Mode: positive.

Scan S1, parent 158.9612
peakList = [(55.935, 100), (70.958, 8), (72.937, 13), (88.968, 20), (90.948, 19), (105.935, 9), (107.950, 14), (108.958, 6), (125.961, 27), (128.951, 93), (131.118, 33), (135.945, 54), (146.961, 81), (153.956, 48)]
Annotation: Reads as inorganic or metal-containing ion. Observed at 1165 s.

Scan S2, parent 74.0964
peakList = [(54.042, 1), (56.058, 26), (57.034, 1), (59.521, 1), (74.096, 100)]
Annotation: Composition C4H12N+; not identified further. Observed at 1167 s.

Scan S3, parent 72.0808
peakList = [(53.039, 2), (55.055, 64, "C4H7+ loss of NH3"), (57.058, 22), (72.081, 100, "C4H10N+ precursor")]
Annotation: C4H10N+; most likely C4H9N as [M+H]+. No structure assigned. Observed at 1168 s.
Structure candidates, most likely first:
Pyrrolidine, C1CCNC1 as [M+H]+ (0.12)
1-amino-2-methylpropan-2-ol, CC(C)(O)CN as [M+H-H2O]+ (0.05)
something else (0.83)

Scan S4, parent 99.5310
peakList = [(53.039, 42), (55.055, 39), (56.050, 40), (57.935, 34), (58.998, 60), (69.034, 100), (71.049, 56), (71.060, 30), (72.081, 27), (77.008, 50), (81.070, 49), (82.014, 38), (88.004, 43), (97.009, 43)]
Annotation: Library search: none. No formula scored well. Observed at 1168 s.

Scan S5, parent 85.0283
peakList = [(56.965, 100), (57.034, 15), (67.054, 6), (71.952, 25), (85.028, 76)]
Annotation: C4H5O2+; most likely C4H4O2 as [M+H]+. No structure assigned. Observed at 1168 s.

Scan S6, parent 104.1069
peakList = [(58.065, 10, "C3H8N+ loss of C2H6O"), (60.081, 14, "C3H10N+ loss of C2H4O"), (61.079, 1), (62.929, 3), (78.997, 1), (86.032, 1), (91.006, 1), (97.008, 8), (99.003, 1), (104.107, 100, "C5H14NO+ precursor")]
Annotation: Tentatively Choline, C[N+](C)(C)CCO or a related isomer (C5H14NO, [M]+). Class: Organonitrogen compounds. Observed at 1169 s.
Structure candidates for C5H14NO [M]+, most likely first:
Choline, C[N+](C)(C)CCO (0.46)
something else (0.54)

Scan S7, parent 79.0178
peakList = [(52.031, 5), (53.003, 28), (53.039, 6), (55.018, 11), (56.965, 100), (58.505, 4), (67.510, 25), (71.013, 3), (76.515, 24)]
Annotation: Composition C5H3O+; not identified further. May be an in-source fragment. Much of the strong signal is not assigned to this ion. Observed at 1170 s.

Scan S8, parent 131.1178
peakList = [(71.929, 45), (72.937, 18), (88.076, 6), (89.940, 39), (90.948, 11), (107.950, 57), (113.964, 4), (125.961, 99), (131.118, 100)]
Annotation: Composition C6H15N2O+; not identified further. Much of the strong signal is not assigned to this ion. Observed at 1171 s.

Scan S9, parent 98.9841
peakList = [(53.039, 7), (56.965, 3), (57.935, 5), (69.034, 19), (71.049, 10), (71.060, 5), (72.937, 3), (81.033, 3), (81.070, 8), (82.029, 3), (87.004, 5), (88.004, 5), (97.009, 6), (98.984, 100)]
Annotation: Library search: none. No formula scored well. Observed at 1171 s.

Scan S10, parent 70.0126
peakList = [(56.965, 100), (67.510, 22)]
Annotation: Reads as inorganic or metal-containing ion. This scan alone may not settle the call. Observed at 1173 s.

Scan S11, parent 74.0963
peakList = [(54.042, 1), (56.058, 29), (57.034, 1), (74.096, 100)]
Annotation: Composition C4H12N+; not identified further. Observed at 1174 s.

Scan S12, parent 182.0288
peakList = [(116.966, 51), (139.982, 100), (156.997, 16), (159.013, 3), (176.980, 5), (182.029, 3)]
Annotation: Reads as inorganic or metal-containing ion. Observed at 1174 s.

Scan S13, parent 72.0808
peakList = [(53.039, 2), (55.055, 63, "C4H7+ loss of NH3"), (56.050, 3, "C3H6N+ loss of CH4"), (57.058, 22), (72.081, 100, "C4H10N+ precursor")]
Annotation: C4H10N+; most likely C4H9N as [M+H]+. No structure assigned. Observed at 1175 s.
Structure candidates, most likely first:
Pyrrolidine, C1CCNC1 as [M+H]+ (0.25)
1-amino-2-methylpropan-2-ol, CC(C)(O)CN as [M+H-H2O]+ (0.05)
something else (0.70)

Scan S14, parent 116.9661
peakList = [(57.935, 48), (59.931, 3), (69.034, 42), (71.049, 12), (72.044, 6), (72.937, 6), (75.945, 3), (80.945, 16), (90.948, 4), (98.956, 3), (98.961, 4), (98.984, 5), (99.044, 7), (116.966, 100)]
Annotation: Reads as inorganic or metal-containing ion. Observed at 1175 s.

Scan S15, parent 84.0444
peakList = [(53.003, 1, "C3HO+ loss of CH5N"), (56.050, 20, "C3H6N+ loss of CO"), (60.996, 1), (72.028, 2), (79.006, 1), (81.033, 1), (84.044, 100, "C4H6NO+ precursor")]
Annotation: C4H6NO+; most likely C4H5NO as [M+H]+. No structure assigned. Observed at 1177 s.

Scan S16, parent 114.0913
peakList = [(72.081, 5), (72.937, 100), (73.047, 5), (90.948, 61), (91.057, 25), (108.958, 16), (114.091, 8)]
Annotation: Composition C6H12NO+; not identified further. This ion alone may not settle the call. Much of the strong signal is not assigned to this ion. Observed at 1179 s.

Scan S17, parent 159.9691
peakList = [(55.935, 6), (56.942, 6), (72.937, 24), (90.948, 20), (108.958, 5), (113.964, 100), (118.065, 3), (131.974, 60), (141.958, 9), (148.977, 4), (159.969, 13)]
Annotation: Reads as inorganic or metal-containing ion. Observed at 1180 s.

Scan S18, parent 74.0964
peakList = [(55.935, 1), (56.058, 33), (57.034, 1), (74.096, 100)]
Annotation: Composition C4H12N+; not identified further. Observed at 1181 s.

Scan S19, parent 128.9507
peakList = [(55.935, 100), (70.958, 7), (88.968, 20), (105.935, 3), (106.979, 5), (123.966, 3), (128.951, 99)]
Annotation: Reads as inorganic or metal-containing ion. Observed at 1181 s.

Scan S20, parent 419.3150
peakList = [(57.070, 40, "C4H9+"), (65.039, 5, "C5H5+"), (68.953, 6), (71.086, 100, "C5H11+"), (85.101, 56, "C6H13+"), (89.968, 6), (92.080, 9), (114.081, 7), (138.958, 6), (149.023, 52, "C8H5O3+"), (198.162, 6), (326.066, 7)]
Annotation: C26H43O4+; most likely C26H42O4 as [M+H]+. No structure assigned. Class: Benzene and substituted derivatives. Observed at 1182 s.
Structure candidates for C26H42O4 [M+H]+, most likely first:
Diisononyl phthalate, CC(C)CCCCCCOC(=O)c1ccccc1C(=O)OCCCCCCC(C)C (0.30)
Bis(3,5,5-trimethylhexyl) phthalate, CC(CCOC(=O)c1ccccc1C(=O)OCCC(C)CC(C)(C)C)CC(C)(C)C (0.05)
bis(2,4-dimethylheptyl) benzene-1,2-dicarboxylate, CCCC(C)CC(C)COC(=O)c1ccccc1C(=O)OCC(C)CC(C)CCC (0.03)
something else (0.62)

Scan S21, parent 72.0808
peakList = [(55.055, 62, "C4H7+ loss of NH3"), (56.050, 2), (57.058, 23), (72.081, 100, "C4H10N+ precursor")]
Annotation: C4H10N+; most likely C4H9N as [M+H]+. No structure assigned. Observed at 1182 s.
Structure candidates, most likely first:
Pyrrolidine, C1CCNC1 as [M+H]+ (0.12)
1-amino-2-methylpropan-2-ol, CC(C)(O)CN as [M+H-H2O]+ (0.05)
something else (0.83)

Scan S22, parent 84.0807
peakList = [(56.050, 100, "C3H6N+ loss of C2H4"), (72.028, 25), (84.081, 81, "C5H10N+ precursor")]
Annotation: C5H10N+; most likely C5H9N as [M+H]+. No structure assigned. Observed at 1183 s.

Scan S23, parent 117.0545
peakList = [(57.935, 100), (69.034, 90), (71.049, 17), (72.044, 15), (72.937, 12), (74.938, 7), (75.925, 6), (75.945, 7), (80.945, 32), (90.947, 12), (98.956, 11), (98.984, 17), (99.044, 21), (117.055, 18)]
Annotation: C5H9O3+; most likely C5H8O3 as [M+H]+. No structure assigned. Observed at 1183 s.

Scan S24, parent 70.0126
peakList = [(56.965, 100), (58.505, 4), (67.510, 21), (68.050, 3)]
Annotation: Reads as inorganic or metal-containing ion. This scan alone may not settle the call. Observed at 1184 s.

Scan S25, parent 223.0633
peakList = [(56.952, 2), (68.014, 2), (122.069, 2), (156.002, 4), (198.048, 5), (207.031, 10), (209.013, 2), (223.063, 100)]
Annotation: Reads as siloxane background ion. Observed at 1185 s.

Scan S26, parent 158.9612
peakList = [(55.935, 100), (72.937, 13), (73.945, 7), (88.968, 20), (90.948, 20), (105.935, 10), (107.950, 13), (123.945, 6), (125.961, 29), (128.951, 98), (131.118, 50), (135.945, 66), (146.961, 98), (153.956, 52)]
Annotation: Reads as inorganic or metal-containing ion. Observed at 1187 s.

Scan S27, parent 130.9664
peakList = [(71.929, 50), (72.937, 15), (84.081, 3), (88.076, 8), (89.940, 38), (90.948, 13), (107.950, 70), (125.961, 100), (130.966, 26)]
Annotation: Reads as inorganic or metal-containing ion. Observed at 1188 s.

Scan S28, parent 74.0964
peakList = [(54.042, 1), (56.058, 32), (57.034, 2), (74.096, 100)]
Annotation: Composition C4H12N+; not identified further. Observed at 1188 s.

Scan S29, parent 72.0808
peakList = [(53.039, 2), (55.055, 65, "C4H7+ loss of NH3"), (56.050, 2), (57.058, 24), (72.081, 100, "C4H10N+ precursor")]
Annotation: C4H10N+; most likely C4H9N as [M+H]+. No structure assigned. Observed at 1189 s.
Structure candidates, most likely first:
Pyrrolidine, C1CCNC1 as [M+H]+ (0.25)
1-amino-2-methylpropan-2-ol, CC(C)(O)CN as [M+H-H2O]+ (0.05)
something else (0.70)

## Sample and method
Organism: Homo sapiens
Method: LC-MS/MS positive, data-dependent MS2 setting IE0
Material: plasma (reference material SRM 1950)
Project: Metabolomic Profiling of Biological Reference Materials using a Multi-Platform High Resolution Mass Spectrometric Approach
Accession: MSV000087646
